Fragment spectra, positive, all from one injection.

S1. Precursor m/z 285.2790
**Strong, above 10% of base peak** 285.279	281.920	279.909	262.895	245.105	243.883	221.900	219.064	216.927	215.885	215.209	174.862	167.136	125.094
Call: The ion is C18H37O2+. A better scan would help confirm this. Some main peaks are unassigned, so the spectrum may be mixed. Retention 8.5 min.

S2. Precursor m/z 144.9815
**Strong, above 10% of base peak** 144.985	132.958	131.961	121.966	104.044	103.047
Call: Likely inorganic or metal-containing ion. A better scan would help confirm this. Retention 8.9 min.

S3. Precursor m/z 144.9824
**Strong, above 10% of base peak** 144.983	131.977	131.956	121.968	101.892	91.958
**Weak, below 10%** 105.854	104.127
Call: Likely inorganic or metal-containing ion. A better scan would help confirm this. Retention 9.2 min.

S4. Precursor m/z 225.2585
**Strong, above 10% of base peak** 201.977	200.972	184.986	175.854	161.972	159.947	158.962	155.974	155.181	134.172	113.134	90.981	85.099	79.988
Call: Ion formula probably C16H33+. A better scan would help confirm this. Some main peaks are unassigned, so the spectrum may be mixed. Retention 8.3 min.

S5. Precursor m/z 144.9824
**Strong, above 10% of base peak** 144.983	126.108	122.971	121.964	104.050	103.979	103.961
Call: Likely inorganic or metal-containing ion. A better scan would help confirm this. Retention 8.6 min.

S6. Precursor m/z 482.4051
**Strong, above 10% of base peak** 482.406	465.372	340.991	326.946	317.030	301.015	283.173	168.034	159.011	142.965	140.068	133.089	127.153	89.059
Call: Ion formula probably C25H56NO7+. This spectrum alone may not be enough to confirm it. Some main peaks are unassigned, so the spectrum may be mixed. Retention 7.3 min.

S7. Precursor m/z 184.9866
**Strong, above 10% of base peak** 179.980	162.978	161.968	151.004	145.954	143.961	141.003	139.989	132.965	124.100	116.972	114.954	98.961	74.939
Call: Likely inorganic or metal-containing ion. A better scan would help confirm this. Retention 9.2 min.

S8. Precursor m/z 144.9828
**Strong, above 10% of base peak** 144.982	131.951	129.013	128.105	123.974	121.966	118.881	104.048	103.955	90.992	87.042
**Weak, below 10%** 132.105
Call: Likely inorganic or metal-containing ion. A better scan would help confirm this. Retention 9.1 min.

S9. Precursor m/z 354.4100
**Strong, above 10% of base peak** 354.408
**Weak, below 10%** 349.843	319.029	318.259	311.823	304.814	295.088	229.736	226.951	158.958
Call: Ion formula probably C24H52N+. Retention 9.0 min.

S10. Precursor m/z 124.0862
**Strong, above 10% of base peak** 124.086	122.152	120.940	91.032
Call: Ion formula probably C6H10N3+. A better scan would help confirm this. Retention 7.3 min.

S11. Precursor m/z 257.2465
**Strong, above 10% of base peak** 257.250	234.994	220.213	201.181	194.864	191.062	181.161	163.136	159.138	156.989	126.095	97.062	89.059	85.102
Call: Ion formula probably C16H33O2+. Some main peaks are unassigned, so the spectrum may be mixed. Retention 7.9 min.

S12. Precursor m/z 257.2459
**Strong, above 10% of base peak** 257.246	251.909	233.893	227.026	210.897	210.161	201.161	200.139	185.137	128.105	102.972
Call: Ion formula probably C16H33O2+. A better scan would help confirm this. Some main peaks are unassigned, so the spectrum may be mixed. Retention 7.9 min.

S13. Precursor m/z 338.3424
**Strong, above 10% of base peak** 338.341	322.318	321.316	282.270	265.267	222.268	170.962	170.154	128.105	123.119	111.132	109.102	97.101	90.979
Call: Ion formula probably C22H44NO+. Some main peaks are unassigned, so the spectrum may be mixed. Retention 8.7 min.

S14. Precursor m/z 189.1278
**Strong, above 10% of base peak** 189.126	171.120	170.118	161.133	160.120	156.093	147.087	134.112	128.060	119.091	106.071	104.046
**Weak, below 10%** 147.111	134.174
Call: The ion is C13H17O+. A better scan would help confirm this. Retention 7.2 min.

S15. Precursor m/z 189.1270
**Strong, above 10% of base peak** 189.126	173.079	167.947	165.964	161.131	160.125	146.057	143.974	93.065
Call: The ion is C13H17O+. A better scan would help confirm this. Some main peaks are unassigned, so the spectrum may be mixed. Retention 7.4 min.

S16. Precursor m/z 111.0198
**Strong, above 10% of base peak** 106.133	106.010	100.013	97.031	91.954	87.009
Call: Ion formula probably C2H8O3P+. A better scan would help confirm this. Some main peaks are unassigned, so the spectrum may be mixed. Retention 8.2 min.

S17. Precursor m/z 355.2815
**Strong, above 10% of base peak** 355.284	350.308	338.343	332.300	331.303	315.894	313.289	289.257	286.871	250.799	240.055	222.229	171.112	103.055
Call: Ion formula probably C21H39O4+. A better scan would help confirm this. Some main peaks are unassigned, so the spectrum may be mixed. Retention 7.3 min.

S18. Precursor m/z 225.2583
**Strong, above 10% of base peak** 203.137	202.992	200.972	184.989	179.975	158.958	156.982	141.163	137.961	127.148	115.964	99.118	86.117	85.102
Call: Ion formula probably C16H33+. Retention 8.3 min.
Fragment ions: 85.102 C6H13+ | 99.118 C7H15+ | 127.148 C9H19+ (C7H14 lost) | 141.163 C10H21+ (C6H12 lost)

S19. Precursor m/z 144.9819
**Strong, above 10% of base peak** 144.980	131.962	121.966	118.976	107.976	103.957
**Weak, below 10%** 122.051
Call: Likely inorganic or metal-containing ion. Retention 9.0 min.

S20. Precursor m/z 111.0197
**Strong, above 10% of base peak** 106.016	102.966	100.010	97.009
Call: Ion formula probably C2H8O3P+. A better scan would help confirm this. Some main peaks are unassigned, so the spectrum may be mixed. Retention 8.1 min.

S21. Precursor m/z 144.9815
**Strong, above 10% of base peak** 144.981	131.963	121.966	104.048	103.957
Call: Likely inorganic or metal-containing ion. Retention 8.8 min.

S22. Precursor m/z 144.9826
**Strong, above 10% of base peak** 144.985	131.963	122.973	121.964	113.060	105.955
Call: Likely inorganic or metal-containing ion. A better scan would help confirm this. Retention 8.8 min.

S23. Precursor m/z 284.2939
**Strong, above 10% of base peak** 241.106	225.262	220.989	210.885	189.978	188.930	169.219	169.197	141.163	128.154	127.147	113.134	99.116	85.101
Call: Ion formula probably C18H38NO+. Some main peaks are unassigned, so the spectrum may be mixed. Retention 8.3 min.

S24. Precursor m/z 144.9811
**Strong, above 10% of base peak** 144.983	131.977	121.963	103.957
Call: Ion formula probably C5H2N2NaS+. Retention 8.7 min.

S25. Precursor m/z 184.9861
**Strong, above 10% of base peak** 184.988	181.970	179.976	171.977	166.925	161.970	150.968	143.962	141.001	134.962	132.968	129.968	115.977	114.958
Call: Likely inorganic or metal-containing ion. A better scan would help confirm this. Retention 8.8 min.

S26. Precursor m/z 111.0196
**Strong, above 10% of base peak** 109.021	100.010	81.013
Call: Ion formula probably C2H8O3P+. A better scan would help confirm this. Retention 8.1 min.

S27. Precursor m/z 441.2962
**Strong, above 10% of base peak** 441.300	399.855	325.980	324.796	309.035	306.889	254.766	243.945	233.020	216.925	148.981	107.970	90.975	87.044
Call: Ion formula probably C26H42NaO4+. This ion alone may not settle the call. Some main peaks are unassigned, so the spectrum may be mixed. Retention 9.2 min.

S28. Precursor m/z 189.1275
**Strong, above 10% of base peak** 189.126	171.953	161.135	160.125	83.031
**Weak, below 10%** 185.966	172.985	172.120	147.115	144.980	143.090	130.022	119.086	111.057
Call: The ion is C13H17O+. A better scan would help confirm this. Retention 7.3 min.

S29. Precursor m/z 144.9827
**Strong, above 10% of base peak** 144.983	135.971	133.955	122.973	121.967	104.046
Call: Likely inorganic or metal-containing ion. A better scan would help confirm this. Retention 8.7 min.

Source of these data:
Study organism: Homo sapiens
Acquired on: maXis
Preparation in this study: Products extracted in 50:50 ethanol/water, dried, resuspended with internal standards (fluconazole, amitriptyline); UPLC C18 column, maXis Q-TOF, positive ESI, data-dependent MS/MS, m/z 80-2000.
Method: UPLC-Q-TOF maXis positive mode
Material: personal beauty product
Dataset: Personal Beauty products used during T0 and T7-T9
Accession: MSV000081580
